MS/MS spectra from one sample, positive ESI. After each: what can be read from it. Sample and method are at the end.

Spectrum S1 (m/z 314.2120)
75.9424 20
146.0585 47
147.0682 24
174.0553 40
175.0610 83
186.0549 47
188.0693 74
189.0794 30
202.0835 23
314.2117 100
Ion formula C20H28NO2+; adduct and structure open. Much of the strong signal is not assigned to this ion. RT = 676 s

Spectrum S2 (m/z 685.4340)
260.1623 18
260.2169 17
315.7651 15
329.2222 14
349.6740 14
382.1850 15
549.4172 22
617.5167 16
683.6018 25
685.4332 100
Ion formula C42H63NaO4P+; adduct and structure open. This ion alone may not settle the call. RT = 724 s

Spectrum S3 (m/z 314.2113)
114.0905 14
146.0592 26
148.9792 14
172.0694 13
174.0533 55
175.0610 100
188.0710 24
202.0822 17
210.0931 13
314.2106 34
Ion C20H28NO2+, likely [M+H]+ of C20H27NO2; structure open. Much of the strong signal is not assigned to this ion. RT = 745 s

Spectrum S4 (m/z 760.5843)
146.9770 11
155.0498 11 C11H7O+
184.0727 100 C5H15NO4P+
199.2028 12
324.1068 12
365.0125 11
450.1243 11
481.2932 11 C23H46O8P+
485.5545 11
760.5830 11 C42H83NO8P+ (precursor)
Probably PC 34:1, C42H82NO8P, as [M+H]+. RT = 753 s

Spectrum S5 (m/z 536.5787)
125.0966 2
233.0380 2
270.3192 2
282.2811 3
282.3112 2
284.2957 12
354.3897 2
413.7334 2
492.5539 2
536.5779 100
Best ion formula, uncertain: C36H74NO+. RT = 774 s

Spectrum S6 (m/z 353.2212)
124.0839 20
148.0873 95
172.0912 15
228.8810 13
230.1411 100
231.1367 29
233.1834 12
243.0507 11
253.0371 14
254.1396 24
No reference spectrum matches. Formula candidates: C22H29N2O2+ (score 0.26, explains 51%). RT = 798 s

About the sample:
Source: Pseudomonas aeruginosa
Mass spectrometer: maXis
Study design: Pseudomonas aeruginosa strains were grown as cultures with or without bicarbonate, and the agar medium was sampled at positions through its depth and width (3D sectioning) for metabolomics. The design compares several strains (PAO1, PA14, and two cystic fibrosis isolates) with and without bicarbonate, along with medium controls.
Sample metadata: treatment: bicarbonate; strain: PA14
Title: Bicarbonate and Pseudomonas 3D
Repository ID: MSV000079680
